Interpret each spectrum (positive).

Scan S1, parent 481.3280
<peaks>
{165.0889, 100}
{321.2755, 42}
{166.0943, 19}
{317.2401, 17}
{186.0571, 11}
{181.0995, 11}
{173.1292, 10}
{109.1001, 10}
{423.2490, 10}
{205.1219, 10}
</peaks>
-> Fragments with one fitting formula: 109.1001 C8H13+. Elutes at 645 s.

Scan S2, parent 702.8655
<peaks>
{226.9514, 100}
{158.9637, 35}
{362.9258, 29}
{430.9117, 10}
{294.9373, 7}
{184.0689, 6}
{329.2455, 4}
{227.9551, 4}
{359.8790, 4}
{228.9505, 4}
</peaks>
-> Likely salt cluster ion: C10O10F15Na6+. Estimated probability 0.64. Elutes at 972 s.

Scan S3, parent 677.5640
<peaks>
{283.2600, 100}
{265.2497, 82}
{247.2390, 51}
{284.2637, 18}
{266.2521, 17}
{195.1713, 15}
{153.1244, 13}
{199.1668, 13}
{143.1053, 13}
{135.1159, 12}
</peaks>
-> Fragments with one fitting formula: 135.1159 C10H15+. Elutes at 626 s.

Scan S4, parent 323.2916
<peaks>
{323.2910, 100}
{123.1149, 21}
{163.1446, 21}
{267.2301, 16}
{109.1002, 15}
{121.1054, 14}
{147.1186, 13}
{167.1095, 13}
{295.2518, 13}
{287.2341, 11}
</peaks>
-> Ion formula probably C21H39O2+. Elutes at 711 s.

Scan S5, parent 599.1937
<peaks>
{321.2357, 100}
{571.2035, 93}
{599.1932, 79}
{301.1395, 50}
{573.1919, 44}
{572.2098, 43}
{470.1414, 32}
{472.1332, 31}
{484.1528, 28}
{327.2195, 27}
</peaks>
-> No confident match or formula. Elutes at 660 s.

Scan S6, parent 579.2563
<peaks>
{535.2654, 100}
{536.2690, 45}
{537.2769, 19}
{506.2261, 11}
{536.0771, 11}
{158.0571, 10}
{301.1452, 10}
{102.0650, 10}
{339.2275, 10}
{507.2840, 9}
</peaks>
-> Ion formula probably C34H35N4O5+. Class: Tetrapyrroles and derivatives. Estimated probability 0.56. Elutes at 706 s.
Assigned peaks: m/z 102.0650 C3H8N3O+; m/z 506.2261 C33H32NO4+ (CH3N3O lost); m/z 535.2654 C33H35N4O3+ (CO2 lost)
Possible structures for C34H34N4O5 [M+H]+ (probability): C=Cc1c(C)c2[nH]c1=Cc1[nH]c(c(CC)c1C)C=c1[nH]c3c(c1C)C(=O)C(C(=O)O)C=3c1[nH]c(c(C)c1CCC(=O)O)C=2 0.40; none of these 0.60

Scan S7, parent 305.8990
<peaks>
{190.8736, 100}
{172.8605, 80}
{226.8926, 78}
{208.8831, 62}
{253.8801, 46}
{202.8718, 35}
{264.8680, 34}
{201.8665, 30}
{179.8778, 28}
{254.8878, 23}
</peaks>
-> Likely inorganic or metal-containing ion. Estimated probability 0.65. Elutes at 989 s.

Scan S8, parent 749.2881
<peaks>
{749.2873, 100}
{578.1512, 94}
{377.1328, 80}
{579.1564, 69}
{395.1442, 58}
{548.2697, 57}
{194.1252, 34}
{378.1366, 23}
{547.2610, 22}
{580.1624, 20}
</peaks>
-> Tentatively CC(=CCOc1c2c(cc3occc13)OC1(C=C2)OC(CCC(C)=CCOc2c3ccoc3cc3oc(=O)ccc23)C(C)(C)O1)CCC(O)C(C)(C)O or a related isomer (C42H46O11, [M+Na]+). Class: Coumarins and derivatives. Estimated probability 0.51. Elutes at 652 s.
Assigned peaks: m/z 377.1328 C21H22NaO5+; m/z 578.1512 C32H27NaO9+•; m/z 579.1564 C32H28NaO9+ (C10H18O2 lost); m/z 749.2873 C42H46NaO11+ precursor
Possible structures for C42H46O11 [M+Na]+ (probability): CC(=CCOc1c2c(cc3occc13)OC1(C=C2)OC(CCC(C)=CCOc2c3ccoc3cc3oc(=O)ccc23)C(C)(C)O1)CCC(O)C(C)(C)O 0.37; Paradisin A, CC(=CCOc1c2ccoc2cc2oc(=O)ccc12)CCC(OC(C)(C)C(O)CCC(C)=CCOc1c2ccoc2cc2oc(=O)ccc12)C(C)(C)O 0.19; CC(=CCOc1c2c(cc3ccoc13)OC1(C=C2)OC(CCC(C)=CCOc2c3ccoc3cc3oc(=O)ccc23)C(C)(C)O1)CCC(O)C(C)(C)O 0.04; none of these 0.40

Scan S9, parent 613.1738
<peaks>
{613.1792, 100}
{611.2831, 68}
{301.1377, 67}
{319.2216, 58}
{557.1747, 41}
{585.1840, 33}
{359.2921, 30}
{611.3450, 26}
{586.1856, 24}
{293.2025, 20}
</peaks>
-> Not annotated. Elutes at 607 s.

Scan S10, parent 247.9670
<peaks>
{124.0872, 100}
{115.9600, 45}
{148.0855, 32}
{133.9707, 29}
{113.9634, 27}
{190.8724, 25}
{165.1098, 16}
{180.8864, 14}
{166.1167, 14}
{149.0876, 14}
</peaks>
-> Likely inorganic or metal-containing ion. Estimated probability 0.65. Elutes at 982 s.

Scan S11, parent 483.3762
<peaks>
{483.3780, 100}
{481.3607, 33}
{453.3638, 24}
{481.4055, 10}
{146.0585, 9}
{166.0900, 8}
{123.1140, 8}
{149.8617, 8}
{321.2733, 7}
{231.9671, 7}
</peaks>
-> Precursor loses CH2O to 453.3638. Ranked ion formulas (unconfirmed): C27H51N2O5+ 0.13. Elutes at 714 s.

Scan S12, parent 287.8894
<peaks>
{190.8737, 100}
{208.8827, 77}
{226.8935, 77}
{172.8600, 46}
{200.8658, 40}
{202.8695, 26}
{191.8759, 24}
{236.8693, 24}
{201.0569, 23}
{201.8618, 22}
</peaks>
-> Likely inorganic or metal-containing ion. Estimated probability 0.65. Elutes at 990 s.

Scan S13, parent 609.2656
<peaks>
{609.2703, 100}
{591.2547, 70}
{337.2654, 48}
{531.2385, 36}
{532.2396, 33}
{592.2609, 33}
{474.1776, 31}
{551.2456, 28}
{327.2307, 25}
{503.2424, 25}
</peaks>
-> Ion formula probably C35H37N4O6+. Elutes at 723 s.

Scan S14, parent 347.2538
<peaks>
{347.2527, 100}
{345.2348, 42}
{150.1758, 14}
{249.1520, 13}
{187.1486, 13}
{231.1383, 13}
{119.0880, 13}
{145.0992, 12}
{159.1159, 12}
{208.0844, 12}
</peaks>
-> Ion formula probably C20H36NaO3+. Another ion of the same compound would help confirm this. Much of the strong signal is not assigned to this ion. Elutes at 580 s.

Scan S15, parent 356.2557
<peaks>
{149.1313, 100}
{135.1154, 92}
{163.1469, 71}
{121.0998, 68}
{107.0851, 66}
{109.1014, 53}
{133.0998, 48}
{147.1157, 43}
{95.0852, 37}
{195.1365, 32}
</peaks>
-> Ranked ion formulas (unconfirmed): C23H34NO2+ 0.77. The first would be C23H33NO2 as [M+H]+. Assuming C23H34NO2+: main product ions: 195.1365 C12H19O2+, 163.1469 C12H19+, 149.1313 C11H17+, 147.1157 C11H15+, 135.1154 C10H15+, 133.0998 C10H13+, 121.0998 C9H13+, 109.1014 C8H13+, 107.0851 C8H11+, 95.0852 C7H11+. Elutes at 587 s.

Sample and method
Listed for the study as a whole: Homo sapiens, Rattus norvegicus
Mass spectrometer: maXis
Preparation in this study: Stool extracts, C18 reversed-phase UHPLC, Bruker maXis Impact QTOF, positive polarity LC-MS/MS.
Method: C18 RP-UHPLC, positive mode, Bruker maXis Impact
Material: stool
Project: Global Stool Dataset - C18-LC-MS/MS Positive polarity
